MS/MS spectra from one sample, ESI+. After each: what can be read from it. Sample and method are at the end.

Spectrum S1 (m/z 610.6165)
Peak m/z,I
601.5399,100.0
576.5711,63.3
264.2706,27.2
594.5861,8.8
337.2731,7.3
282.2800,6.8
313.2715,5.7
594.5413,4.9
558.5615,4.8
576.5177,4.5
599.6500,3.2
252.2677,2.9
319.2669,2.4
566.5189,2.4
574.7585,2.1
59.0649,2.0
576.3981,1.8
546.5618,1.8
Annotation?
Likely inorganic or metal-containing ion. (p = 0.65). RT 479 s.

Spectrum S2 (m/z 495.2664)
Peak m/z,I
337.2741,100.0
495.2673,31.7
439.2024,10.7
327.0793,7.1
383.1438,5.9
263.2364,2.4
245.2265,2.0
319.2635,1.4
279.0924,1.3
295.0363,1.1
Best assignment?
Ion formula probably C30H40O4P+. RT 456 s.

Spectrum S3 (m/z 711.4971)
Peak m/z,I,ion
711.4977,100.0,C40H72O8P+ precursor
366.3743,65.0,
447.3472,60.3,C28H47O4+
195.0366,15.1,
149.0238,11.4,C8H5O3+
253.0881,9.3,
59.0641,7.5,
405.3727,6.0,C27H49O2+
307.1916,5.9,C18H27O4+
331.3358,5.5,C24H43+
289.1783,5.4,C18H25O3+
349.3500,4.5,
429.3674,4.3,
355.3206,3.0,C22H43O3+
694.3109,2.9,
429.3931,2.9,C26H53O4+
184.0749,2.5,
651.1260,2.5,
Identity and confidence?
Ion formula probably C40H72O8P+. This ion alone may not settle the call. (p = 0.73). RT 324 s.

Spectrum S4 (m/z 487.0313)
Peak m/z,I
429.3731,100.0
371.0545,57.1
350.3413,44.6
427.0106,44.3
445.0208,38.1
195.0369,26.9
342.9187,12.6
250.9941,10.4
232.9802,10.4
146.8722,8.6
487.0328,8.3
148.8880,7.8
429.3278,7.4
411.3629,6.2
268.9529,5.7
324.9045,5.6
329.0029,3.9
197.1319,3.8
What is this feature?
Mass differences fit C2H2O to 445.0208, C2H4O2 to 427.0106. Formula: undetermined. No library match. RT 265 s.

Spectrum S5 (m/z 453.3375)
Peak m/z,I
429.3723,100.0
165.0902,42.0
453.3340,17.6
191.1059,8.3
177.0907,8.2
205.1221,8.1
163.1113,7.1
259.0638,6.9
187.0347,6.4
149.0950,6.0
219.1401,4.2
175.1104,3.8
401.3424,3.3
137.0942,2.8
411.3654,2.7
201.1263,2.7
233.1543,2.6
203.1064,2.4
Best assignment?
Ion formula probably C28H46NaO3+. Some main peaks are unassigned, so the spectrum may be mixed. RT 326 s.

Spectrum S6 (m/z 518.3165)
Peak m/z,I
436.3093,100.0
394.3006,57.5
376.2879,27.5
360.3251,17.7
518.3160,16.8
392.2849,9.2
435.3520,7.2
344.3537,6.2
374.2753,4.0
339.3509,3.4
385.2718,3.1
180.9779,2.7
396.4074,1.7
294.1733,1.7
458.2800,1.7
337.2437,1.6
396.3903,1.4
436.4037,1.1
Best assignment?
Tentative formulas, best first: C26H50NO5P2+, score 0.13. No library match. RT 273 s.

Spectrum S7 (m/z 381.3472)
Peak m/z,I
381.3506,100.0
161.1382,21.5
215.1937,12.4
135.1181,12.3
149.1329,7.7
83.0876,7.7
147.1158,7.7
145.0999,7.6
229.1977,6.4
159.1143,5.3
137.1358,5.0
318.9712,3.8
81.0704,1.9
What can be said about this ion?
Fragments with one fitting formula: 149.1329 C11H17+, 81.0704 C6H9+. Formula: undetermined. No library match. RT 343 s.

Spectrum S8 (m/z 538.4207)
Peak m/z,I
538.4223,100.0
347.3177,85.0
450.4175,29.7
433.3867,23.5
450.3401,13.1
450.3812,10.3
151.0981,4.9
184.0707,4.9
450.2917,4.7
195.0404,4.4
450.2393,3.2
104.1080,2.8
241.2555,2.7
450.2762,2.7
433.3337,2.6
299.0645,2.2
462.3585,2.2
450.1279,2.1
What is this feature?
Tentative formulas, best first: C30H56N3O5+, score 0.35. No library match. RT 227 s.

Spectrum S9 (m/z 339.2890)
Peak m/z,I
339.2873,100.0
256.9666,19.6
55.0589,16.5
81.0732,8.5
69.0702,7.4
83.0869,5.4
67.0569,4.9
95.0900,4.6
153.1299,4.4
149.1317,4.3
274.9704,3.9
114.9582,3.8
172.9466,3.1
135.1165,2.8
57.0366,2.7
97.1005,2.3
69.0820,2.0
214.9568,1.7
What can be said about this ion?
Fragments with one fitting formula: 135.1165 C10H15+, 97.1005 C7H13+, 69.0702 C5H9+. Formula: undetermined. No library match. RT 302 s.

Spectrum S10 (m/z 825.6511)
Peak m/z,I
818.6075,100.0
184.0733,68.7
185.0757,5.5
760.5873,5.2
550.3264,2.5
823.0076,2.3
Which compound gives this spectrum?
Ion formula probably C47H90N2O7P+. A better scan would help confirm this. RT 425 s.

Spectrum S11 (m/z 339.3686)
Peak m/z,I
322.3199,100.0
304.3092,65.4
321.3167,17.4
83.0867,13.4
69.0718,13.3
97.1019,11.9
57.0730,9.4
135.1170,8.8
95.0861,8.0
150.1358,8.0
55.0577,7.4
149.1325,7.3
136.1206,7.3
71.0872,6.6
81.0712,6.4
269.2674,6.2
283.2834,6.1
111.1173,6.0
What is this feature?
Fragments with one fitting formula: 135.1170 C10H15+, 111.1173 C8H15+, 97.1019 C7H13+, 95.0861 C7H11+. Formula: undetermined. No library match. RT 272 s.

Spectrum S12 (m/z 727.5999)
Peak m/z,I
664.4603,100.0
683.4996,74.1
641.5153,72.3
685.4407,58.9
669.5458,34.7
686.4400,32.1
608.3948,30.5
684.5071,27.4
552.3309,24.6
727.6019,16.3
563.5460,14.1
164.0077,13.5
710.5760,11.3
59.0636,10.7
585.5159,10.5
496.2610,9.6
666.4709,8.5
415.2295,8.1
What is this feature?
Composition C45H79N2O5+; not identified further. This ion alone may not settle the call. RT 460 s.

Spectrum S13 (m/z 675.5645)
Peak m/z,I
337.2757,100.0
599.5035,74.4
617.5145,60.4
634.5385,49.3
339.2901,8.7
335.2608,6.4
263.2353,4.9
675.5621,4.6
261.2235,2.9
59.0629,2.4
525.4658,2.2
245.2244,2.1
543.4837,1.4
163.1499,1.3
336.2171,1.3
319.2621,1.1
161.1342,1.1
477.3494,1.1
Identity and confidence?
Tentative formulas, best first: C39H76N2NaO5+, score 0.09. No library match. RT 436 s.

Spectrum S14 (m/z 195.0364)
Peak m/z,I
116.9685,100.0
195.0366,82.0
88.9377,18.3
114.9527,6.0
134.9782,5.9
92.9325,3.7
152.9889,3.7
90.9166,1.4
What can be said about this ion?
Likely inorganic or metal-containing ion. (p = 0.80). RT 180 s.

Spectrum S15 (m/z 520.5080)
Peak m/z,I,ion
264.2673,100.0,C18H34N+
520.5118,96.5,C34H66NO2+ precursor
282.2810,15.7,
252.2716,7.0,
502.5024,2.5,
Which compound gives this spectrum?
Probably Cer 34:1;O2, C34H67NO3, as [M+H-H2O]+. (p = 0.75). RT 411 s.

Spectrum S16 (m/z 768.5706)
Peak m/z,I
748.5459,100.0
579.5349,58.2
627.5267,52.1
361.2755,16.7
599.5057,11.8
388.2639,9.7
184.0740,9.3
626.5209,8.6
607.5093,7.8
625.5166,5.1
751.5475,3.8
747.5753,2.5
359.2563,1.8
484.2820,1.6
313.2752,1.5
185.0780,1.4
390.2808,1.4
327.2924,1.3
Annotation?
Ion formula probably C40H83NO10P+. A better scan would help confirm this. RT 382 s.

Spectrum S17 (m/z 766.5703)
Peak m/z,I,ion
625.5095,100.0,
184.0731,45.5,C5H15NO4P+
624.5029,18.6,
758.5696,15.9,
623.5041,8.2,
581.5379,2.6,
502.3279,1.3,
764.1383,1.1,
496.3417,1.0,
Best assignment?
Ion formula probably C44H81NO7P+. (p = 0.82). RT 372 s.

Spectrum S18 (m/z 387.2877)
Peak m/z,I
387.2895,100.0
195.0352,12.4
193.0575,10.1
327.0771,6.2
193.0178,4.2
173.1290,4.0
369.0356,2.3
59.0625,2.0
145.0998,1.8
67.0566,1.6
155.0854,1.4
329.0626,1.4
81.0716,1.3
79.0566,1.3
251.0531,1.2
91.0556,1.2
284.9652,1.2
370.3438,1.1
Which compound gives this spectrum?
Fragments with one fitting formula: 155.0854 C12H11+. Formula: undetermined. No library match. RT 293 s.

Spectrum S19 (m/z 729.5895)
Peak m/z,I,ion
729.5908,100.0,C41H82N2O6P+ precursor
184.0740,40.2,C5H15NO4P+
369.3528,11.7,C27H45+
711.5787,1.2,
727.2860,0.9,
Which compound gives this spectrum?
Probably SM 36:2;O2, C41H81N2O6P, as [M+H]+. (p = 0.84). RT 358 s.

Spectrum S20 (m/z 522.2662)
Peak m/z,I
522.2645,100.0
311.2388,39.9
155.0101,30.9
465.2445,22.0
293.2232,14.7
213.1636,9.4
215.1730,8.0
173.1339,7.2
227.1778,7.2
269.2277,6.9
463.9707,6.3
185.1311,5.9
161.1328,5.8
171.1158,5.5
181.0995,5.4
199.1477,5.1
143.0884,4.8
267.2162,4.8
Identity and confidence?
Fragments with one fitting formula: 161.1328 C12H17+. Formula: undetermined. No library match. RT 336 s.

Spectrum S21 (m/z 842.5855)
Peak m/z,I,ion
842.5908,100.0,C46H85NO10P+ precursor
184.0727,14.1,C5H15NO4P+
824.5816,11.4,C46H83NO9P+ (loss of H2O)
445.3676,11.1,C29H49O3+
702.4713,1.4,C37H69NO9P+ (loss of C9H16O)
417.3737,1.3,C28H49O2+
307.3006,1.0,C21H39O+
427.3555,1.0,C29H47O2+
524.3730,0.8,C26H55NO7P+
839.9140,0.6,
784.5732,0.6,
659.4590,0.6,
289.2896,0.6,
662.4449,0.5,
What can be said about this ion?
Ion formula probably C46H85NO10P+. (p = 0.55). RT 299 s.

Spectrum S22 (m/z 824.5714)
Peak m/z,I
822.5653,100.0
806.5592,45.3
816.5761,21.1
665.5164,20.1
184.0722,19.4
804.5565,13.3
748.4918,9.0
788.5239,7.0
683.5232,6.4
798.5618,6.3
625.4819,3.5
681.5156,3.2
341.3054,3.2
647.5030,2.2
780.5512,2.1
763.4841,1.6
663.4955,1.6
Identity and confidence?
A weak lead: PC 38:6;O, C46H80NO9P, [M+H]+. The selected precursor is its M+2 isotope peak. (p = 0.58). RT 281 s.

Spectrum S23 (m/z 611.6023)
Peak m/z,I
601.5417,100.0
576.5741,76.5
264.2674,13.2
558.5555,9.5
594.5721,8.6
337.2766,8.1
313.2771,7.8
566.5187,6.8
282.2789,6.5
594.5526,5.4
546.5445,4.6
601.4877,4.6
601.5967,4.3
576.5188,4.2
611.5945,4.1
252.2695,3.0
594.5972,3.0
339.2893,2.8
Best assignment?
Likely inorganic or metal-containing ion. (p = 0.65). RT 479 s.

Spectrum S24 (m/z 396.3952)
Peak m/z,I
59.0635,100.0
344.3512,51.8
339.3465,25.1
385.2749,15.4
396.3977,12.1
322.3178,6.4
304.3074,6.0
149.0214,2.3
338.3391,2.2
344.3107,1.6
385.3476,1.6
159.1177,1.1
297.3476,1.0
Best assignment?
Ion formula probably C24H50N3O+. This ion alone may not settle the call. Some main peaks are unassigned, so the spectrum may be mixed. RT 272 s.

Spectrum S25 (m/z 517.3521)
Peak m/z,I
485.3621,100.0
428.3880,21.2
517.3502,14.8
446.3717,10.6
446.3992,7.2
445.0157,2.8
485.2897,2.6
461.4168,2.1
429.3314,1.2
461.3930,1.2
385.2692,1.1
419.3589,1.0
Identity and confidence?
Ion formula probably C29H50NaO6+. This ion alone may not settle the call. RT 303 s.

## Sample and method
Source: Rattus norvegicus
Preparation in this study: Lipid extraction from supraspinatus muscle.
Material: supraspinatus muscle
Setting: right shoulder
Time: 0 days after surgery
Health: rotator cuff tear
Data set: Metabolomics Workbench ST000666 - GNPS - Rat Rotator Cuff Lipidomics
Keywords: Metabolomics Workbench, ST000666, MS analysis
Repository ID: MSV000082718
